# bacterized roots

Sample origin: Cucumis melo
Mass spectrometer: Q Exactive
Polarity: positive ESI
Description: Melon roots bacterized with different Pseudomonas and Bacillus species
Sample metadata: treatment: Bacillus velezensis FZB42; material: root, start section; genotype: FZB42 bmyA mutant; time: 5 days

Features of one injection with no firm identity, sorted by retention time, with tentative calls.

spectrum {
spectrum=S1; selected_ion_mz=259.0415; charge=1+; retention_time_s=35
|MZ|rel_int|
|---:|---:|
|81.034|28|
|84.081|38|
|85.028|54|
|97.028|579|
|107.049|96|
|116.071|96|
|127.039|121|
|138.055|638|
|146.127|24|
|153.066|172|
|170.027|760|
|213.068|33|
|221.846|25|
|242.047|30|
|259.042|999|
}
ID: Best ion formula, uncertain: C8H12NaO8+. Another ion of the same compound would help confirm this.

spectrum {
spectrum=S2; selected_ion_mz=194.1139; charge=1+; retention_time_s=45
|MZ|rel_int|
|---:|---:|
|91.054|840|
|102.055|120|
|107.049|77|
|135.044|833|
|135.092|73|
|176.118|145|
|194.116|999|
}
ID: Low-mass fragments fit 102.055 C4H8NO2+. No confident formula. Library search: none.

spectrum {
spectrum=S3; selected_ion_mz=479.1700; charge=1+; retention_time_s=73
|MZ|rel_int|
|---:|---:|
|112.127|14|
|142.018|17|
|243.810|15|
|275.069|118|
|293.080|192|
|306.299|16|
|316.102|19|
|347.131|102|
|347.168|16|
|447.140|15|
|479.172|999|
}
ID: No confident formula. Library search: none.

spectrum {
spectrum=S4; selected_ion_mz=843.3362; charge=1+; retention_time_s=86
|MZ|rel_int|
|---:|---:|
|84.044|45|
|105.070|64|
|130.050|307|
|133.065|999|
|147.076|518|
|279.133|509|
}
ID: Low-mass fragments fit 147.076 C5H11N2O3+, 130.050 C5H8NO3+, 105.070 C8H9+. No confident formula. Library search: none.

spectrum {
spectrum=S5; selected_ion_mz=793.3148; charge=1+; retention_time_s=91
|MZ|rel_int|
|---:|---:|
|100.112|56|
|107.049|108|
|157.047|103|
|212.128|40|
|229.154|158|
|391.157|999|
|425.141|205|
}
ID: Low-mass fragments fit 107.049 C7H7O+, 100.112 C6H14N+. No confident formula. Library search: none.

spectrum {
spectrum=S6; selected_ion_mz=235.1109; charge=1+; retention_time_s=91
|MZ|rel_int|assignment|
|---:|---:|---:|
|84.081|999|C5H10N+|
|112.112|228|C7H14N+|
|116.053|435|C5H10NS+|
|127.086|31||
|130.086|186|C6H12NO2+|
|143.063|783|C6H11N2S+|
|144.047|365|C6H10NOS+|
|147.044|31||
|158.118|35||
|172.079|438|C8H14NOS+|
|189.069|963|C7H13N2O2S+|
|235.111|134|C9H19N2O3S+ precursor|
}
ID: Best ion formula, uncertain: C9H19N2O3S+. Likely class: Carboxylic acids and derivatives.

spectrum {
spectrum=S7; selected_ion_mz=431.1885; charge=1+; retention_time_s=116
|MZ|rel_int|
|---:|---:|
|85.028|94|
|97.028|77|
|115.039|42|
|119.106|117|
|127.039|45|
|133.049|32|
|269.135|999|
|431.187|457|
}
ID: Neutral losses: C6H10O5 to 269.135. Low-mass fragments fit 119.106 C6H15O2+, 97.028 C5H5O2+, 85.028 C4H5O2+. No confident formula. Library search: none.

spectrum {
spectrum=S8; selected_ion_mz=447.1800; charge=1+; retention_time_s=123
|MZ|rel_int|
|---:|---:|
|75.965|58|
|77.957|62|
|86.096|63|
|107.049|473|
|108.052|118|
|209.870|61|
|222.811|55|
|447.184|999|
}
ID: Low-mass fragments fit 107.049 C7H7O+, 86.096 C5H12N+. No confident formula. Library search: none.
